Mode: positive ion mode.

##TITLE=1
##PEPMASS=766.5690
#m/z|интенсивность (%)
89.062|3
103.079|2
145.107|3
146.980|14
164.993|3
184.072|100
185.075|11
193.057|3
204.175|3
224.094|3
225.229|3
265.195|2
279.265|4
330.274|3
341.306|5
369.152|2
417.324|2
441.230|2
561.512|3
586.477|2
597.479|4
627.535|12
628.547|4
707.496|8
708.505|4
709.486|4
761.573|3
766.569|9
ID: The ion is C44H81NO7P+. This scan alone may not settle the call. Estimated probability 0.96. Retention time: 8.8 min.

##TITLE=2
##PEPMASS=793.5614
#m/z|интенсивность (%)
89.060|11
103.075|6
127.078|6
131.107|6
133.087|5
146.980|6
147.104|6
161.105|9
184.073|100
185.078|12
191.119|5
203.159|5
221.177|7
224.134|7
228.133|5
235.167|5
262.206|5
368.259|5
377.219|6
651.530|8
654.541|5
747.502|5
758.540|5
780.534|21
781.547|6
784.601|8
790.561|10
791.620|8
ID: Small ions: 131.107 C7H15O2+, 89.060 C4H9O2+. Retention time: 9.1 min.

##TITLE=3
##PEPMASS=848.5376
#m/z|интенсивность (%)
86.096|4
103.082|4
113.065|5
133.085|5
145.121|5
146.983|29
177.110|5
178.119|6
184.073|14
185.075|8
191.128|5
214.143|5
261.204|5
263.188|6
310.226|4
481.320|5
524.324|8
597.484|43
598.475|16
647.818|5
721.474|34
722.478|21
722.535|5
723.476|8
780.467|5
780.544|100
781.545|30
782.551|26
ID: Ion formula probably C45H80NNaO10P+. This ion alone may not settle the call. Retention time: 9.1 min.

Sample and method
Source: Mus musculus
MS platform: maXis 4G
Material: stomach
Extract: methanol-water (7:3)
Treatment: glycocholic acid gavage
Study: Bile acids gavage experiment
Keywords: bile acids, mice
